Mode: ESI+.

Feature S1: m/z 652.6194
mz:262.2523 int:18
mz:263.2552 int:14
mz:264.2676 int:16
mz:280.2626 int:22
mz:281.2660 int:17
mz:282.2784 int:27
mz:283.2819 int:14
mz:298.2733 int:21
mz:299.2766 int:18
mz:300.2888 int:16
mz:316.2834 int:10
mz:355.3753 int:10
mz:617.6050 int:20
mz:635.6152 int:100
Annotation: Ion formula probably C41H82NO4+. tR 1457 s.

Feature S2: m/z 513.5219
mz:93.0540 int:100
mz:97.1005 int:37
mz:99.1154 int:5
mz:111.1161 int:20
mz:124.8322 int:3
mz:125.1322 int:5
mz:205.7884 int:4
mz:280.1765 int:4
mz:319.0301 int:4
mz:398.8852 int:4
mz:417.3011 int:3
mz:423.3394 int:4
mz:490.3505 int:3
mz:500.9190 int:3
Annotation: Ranked ion formulas (unconfirmed): C33H69O3+ 0.83. The first would be C33H68O3 as [M+H]+. Under C33H69O3+: assigned ions: 125.1322 C9H17+, 111.1161 C8H15+, 97.1005 C7H13+, 93.0540 C3H9O3+. tR 1459 s.

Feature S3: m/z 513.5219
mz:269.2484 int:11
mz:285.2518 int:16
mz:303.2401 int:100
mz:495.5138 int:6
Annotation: The ion is C33H69O3+. This scan alone may not settle the call. Some main peaks are unassigned, so the spectrum may be mixed. tR 1460 s.

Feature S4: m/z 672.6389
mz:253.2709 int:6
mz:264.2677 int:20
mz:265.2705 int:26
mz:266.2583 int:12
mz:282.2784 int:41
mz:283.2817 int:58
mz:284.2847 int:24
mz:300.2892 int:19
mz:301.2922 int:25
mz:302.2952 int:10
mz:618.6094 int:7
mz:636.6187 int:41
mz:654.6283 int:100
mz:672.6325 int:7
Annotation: The ion is C41H84NO5+. What was isolated is the M+2 isotope of that ion. tR 1461 s.

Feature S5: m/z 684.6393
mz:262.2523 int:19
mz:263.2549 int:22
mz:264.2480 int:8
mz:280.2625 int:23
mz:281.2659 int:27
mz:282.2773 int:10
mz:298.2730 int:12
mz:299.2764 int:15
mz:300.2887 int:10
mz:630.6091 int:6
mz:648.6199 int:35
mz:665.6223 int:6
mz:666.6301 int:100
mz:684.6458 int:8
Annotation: Ion formula probably C42H84NO5+. What was isolated is the M+2 isotope of that ion. tR 1461 s.

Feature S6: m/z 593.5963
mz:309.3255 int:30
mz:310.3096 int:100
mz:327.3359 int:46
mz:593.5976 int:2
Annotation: Likely CCCCCCCCCCCCCCCCCC(=O)NCCNC(=O)CCCCCCCCCCCCCCCCC or a close isomer (C38H76N2O2, [M+H]+). Class: Fatty Acyls. tR 1462 s.
Possible structures for C38H76N2O2 [M+H]+ (probability): CCCCCCCCCCCCCCCCCC(=O)NCCNC(=O)CCCCCCCCCCCCCCCCC: 0.75; something else: 0.25
Fragment ions: 593.5976: precursor; 327.3359: C20H43N2O+; 310.3096: C20H40NO+; 309.3255: C20H41N2+

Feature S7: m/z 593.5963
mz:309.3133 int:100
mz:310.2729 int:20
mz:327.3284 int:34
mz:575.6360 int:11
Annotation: The ion is C38H77N2O2+. This scan alone may not settle the call. tR 1463 s.
Fragment ions: 310.2729: C19H36NO2+; 309.3133: C21H41O+

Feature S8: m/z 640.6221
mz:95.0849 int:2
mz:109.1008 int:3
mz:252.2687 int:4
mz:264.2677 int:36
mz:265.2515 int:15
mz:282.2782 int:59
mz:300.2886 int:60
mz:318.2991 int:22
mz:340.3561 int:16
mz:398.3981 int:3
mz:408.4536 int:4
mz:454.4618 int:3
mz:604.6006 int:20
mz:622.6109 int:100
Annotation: Likely the lipid Cer 40:0;O3 (C40H81NO4, [M+H]+). tR 1463 s.
Fragment ions: 622.6109: C40H80NO3+ (H2O lost); 604.6006: C40H78NO2+ (2 H2O lost); 408.4536: C28H58N+; 340.3561: C22H46NO+; 318.2991: C18H40NO3+; 300.2886: C18H38NO2+; 282.2782: C18H36NO+; 265.2515: C18H33O+; 264.2677: C18H34N+; 252.2687: C17H34N+

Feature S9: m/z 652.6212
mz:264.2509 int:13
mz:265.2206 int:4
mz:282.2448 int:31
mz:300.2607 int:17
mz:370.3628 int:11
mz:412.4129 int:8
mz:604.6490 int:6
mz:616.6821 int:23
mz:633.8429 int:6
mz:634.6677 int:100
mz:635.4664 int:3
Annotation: Ion formula probably C41H82NO4+. This scan alone may not settle the call. Some main peaks are unassigned, so the spectrum may be mixed. tR 1464 s.

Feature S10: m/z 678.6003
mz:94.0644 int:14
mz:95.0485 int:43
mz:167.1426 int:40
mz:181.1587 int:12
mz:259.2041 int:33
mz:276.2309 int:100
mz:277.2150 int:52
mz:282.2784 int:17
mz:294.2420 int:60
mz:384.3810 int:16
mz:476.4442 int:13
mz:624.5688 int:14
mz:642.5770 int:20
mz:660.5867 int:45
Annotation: Likely formula C42H79NO5 ([M+H]+, ion C42H80NO5+). tR 1465 s.
Fragment ions: 642.5770: C42H76NO3+ (2 H2O lost); 624.5688: C42H74NO2+ (3 H2O lost); 476.4442: C31H58NO2+; 384.3810: C24H50NO2+; 294.2420: C18H32NO2+; 282.2784: C18H36NO+; 277.2150: C18H29O2+; 276.2309: C18H30NO+; 259.2041: C18H27O+; 181.1587: C12H21O+; 167.1426: C11H19O+; 95.0485: C6H7O+; 94.0644: C6H8N+

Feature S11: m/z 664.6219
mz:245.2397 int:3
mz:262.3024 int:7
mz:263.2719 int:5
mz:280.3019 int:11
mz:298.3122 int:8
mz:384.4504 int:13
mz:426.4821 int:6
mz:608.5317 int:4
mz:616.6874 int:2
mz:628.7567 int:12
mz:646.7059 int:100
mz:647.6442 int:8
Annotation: The ion is C42H82NO4+. This scan alone may not settle the call. Some main peaks are unassigned, so the spectrum may be mixed. tR 1470 s.

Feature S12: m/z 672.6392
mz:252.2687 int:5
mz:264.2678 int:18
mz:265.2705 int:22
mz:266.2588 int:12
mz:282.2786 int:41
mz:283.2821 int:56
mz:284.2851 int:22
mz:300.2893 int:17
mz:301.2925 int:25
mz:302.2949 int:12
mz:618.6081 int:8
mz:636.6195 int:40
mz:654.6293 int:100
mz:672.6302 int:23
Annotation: Ion formula probably C41H84NO5+. What was isolated is the M+2 isotope of that ion. tR 1472 s.

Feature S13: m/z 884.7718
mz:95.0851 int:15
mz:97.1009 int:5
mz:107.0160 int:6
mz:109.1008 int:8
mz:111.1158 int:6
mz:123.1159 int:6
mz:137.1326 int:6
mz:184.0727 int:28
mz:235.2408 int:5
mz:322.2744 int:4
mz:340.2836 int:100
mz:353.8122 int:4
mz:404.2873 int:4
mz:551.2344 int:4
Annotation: Fragments with one fitting formula: 137.1326 C10H17+, 123.1159 C9H15+, 111.1158 C8H15+, 109.1008 C8H13+, 95.0851 C7H11+. tR 1474 s.

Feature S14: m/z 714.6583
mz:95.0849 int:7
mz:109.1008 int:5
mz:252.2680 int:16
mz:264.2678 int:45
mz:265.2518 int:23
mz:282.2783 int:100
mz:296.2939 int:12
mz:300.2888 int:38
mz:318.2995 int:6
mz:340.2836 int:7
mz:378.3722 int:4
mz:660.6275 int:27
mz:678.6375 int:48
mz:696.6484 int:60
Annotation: A weak lead: Cer 43:0;O5, C43H87NO6, [M+H]+. tR 1480 s.
Fragment ions: 696.6484: C43H86NO5+ (H2O lost); 678.6375: C43H84NO4+ (2 H2O lost); 660.6275: C43H82NO3+ (3 H2O lost); 378.3722: C25H48NO+; 340.2836: C20H38NO3+; 318.2995: C18H40NO3+; 300.2888: C18H38NO2+; 296.2939: C19H38NO+; 282.2783: C18H36NO+; 265.2518: C18H33O+; 264.2678: C18H34N+; 252.2680: C17H34N+; 109.1008: C8H13+; 95.0849: C7H11+

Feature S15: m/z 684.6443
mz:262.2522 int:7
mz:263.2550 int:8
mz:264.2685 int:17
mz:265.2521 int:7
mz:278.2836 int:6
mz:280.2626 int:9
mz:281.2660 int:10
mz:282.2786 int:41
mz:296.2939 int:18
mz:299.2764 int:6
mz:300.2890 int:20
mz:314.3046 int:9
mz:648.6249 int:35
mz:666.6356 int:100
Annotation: Ion formula probably C42H86NO5+. This scan alone may not settle the call. tR 1480 s.
Fragment ions: 666.6356: C42H84NO4+ (H2O lost); 648.6249: C42H82NO3+ (2 H2O lost); 314.3046: C19H40NO2+; 300.2890: C18H38NO2+; 296.2939: C19H38NO+; 282.2786: C18H36NO+; 280.2626: C18H34NO+; 278.2836: C19H36N+; 265.2521: C18H33O+; 264.2685: C18H34N+; 262.2522: C18H32N+

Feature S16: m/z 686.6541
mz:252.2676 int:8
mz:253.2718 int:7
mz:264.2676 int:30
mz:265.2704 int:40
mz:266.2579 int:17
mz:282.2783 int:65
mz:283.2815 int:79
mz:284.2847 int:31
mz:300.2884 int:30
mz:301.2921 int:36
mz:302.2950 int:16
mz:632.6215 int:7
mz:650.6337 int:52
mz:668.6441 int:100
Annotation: Ion formula probably C42H86NO5+. What was isolated is the M+2 isotope of that ion. tR 1485 s.

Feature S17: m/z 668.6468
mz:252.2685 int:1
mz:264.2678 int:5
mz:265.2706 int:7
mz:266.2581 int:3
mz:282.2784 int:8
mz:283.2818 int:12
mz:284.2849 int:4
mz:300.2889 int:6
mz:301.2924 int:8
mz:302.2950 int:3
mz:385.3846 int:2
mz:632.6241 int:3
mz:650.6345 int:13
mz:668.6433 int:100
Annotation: Losses from the precursor: H2O to 650.6345, 2 H2O to 632.6241. tR 1485 s.

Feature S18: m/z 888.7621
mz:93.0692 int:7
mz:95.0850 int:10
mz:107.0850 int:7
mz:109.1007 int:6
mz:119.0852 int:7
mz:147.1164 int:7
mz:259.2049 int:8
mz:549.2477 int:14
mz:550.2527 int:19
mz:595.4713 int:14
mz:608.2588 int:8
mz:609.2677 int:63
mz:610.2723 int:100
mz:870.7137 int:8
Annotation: Ion formula probably C55H102NO7+. Some main peaks are unassigned, so the spectrum may be mixed. tR 1486 s.

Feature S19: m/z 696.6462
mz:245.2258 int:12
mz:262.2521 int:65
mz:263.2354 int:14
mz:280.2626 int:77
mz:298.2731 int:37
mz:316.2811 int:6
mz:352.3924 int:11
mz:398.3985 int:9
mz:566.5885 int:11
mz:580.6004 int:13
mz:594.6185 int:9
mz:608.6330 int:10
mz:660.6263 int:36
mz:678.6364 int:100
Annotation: Likely formula C43H85NO5 ([M+H]+, ion C43H86NO5+). tR 1487 s.
Fragment ions: 678.6364: C43H84NO4+ (H2O lost); 660.6263: C43H82NO3+ (2 H2O lost); 608.6330: C40H82NO2+ (C3H4O3 lost); 594.6185: C39H80NO2+; 580.6004: C38H78NO2+; 398.3985: C25H52NO2+; 352.3924: C24H50N+; 298.2731: C18H36NO2+; 280.2626: C18H34NO+; 263.2354: C18H31O+; 262.2521: C18H32N+; 245.2258: C18H29+

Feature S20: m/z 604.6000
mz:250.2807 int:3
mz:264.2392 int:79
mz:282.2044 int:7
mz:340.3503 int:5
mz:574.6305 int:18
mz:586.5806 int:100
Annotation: The ion is C40H78NO2+. This scan alone may not settle the call. tR 1489 s.

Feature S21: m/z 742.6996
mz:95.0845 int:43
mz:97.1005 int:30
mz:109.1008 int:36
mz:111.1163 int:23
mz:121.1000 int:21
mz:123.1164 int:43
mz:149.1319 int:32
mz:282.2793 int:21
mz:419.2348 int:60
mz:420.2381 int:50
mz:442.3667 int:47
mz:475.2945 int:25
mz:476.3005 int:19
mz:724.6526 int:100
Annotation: Fragments with one fitting formula: 149.1319 C11H17+, 123.1164 C9H15+, 121.1000 C9H13+, 111.1163 C8H15+, 109.1008 C8H13+, 97.1005 C7H13+, 95.0845 C7H11+. tR 1490 s.

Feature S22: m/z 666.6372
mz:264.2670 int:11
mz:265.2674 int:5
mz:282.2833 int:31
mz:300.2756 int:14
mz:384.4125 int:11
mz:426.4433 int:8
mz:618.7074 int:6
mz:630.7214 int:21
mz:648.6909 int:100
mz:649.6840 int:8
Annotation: Ion formula probably C42H84NO4+. Some main peaks are unassigned, so the spectrum may be mixed. tR 1491 s.

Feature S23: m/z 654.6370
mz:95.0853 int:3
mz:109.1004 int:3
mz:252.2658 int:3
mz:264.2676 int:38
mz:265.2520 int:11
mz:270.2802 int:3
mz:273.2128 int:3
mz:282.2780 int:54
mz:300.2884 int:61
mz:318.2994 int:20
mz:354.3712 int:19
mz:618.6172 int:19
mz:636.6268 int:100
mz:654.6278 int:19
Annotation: Likely the lipid Cer 41:0;O3 (C41H83NO4, [M+H]+). tR 1491 s.
Fragment ions: 636.6268: C41H82NO3+ (H2O lost); 618.6172: C41H80NO2+ (2 H2O lost); 354.3712: C23H48NO+; 318.2994: C18H40NO3+; 300.2884: C18H38NO2+; 282.2780: C18H36NO+; 265.2520: C18H33O+; 264.2676: C18H34N+

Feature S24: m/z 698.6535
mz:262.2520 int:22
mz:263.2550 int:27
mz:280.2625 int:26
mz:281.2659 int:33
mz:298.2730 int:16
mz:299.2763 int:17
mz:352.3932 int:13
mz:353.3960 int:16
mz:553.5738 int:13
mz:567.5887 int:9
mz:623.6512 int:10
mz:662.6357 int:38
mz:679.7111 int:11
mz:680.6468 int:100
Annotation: Ion formula probably C43H86NO5+. What was isolated is the M+2 isotope of that ion. tR 1491 s.

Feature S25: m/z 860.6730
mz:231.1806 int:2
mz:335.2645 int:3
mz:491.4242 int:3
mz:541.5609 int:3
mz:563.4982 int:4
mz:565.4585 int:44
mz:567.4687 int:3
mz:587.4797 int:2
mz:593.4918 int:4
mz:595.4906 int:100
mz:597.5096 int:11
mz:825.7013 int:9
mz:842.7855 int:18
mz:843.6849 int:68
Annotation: Ion formula probably C55H90NO6+. tR 1493 s.
Fragment ions: 595.4906: C36H67O6+; 565.4585: C38H61O3+

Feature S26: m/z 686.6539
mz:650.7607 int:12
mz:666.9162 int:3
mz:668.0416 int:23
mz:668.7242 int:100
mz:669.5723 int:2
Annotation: The ion is C42H86NO5+. What was isolated is the M+2 isotope of that ion. tR 1495 s.

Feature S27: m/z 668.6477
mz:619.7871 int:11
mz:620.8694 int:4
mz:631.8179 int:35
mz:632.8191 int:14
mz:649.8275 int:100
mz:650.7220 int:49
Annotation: Reads as inorganic or metal-containing ion. tR 1495 s.

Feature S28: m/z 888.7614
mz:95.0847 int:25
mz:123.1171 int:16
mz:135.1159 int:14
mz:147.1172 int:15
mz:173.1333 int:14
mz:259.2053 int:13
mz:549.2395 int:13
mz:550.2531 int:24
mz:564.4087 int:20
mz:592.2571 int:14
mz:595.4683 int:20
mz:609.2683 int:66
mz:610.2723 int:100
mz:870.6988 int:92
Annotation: Ion formula probably C55H102NO7+. tR 1497 s.

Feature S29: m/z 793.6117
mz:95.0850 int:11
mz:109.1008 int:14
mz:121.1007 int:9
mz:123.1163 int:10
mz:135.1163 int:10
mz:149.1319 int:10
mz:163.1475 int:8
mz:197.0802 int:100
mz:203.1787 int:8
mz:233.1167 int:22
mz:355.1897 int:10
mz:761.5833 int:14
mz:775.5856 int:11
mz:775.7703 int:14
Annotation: Losses from the precursor: CH4O to 761.5833. Fragments with one fitting formula: 163.1475 C12H19+, 149.1319 C11H17+, 135.1163 C10H15+, 123.1163 C9H15+, 121.1007 C9H13+, 109.1008 C8H13+, 95.0850 C7H11+. tR 1499 s.

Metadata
Source given for the study: soil microbial community
Acquired on: LTQ Orbitrap Velos Pro
Preparation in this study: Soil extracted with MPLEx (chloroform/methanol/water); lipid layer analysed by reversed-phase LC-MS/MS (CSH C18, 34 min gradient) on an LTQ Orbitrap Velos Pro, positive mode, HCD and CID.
Sample metadata: time: 30 min after wet-up; treatment: rewetting with water to 19% gravimetric water; method: LC-MS/MS positive mode, reversed-phase lipidomics; material: arid grassland soil
Title: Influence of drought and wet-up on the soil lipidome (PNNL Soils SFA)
Keywords: soil lipidomics, drought, wet-up
